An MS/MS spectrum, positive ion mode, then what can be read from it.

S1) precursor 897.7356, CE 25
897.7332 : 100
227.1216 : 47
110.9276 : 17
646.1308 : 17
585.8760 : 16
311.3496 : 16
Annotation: Composition C55H102KO6+; not identified further. This ion alone may not settle the call. Observed at 2.7 min.

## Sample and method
Organism or sample type: Mus musculus
MS platform: Thermo Q Exactive Plus Orbitrap
Sample: material: liver; genotype: wild type; time: 16 weeks; method: positive mode, reversed phase C18; treatment: normal diet; chromatography: Reversed phase; ACQUITY UPLC CSH C18 (100 x 2.1mm,1.7um)
Study: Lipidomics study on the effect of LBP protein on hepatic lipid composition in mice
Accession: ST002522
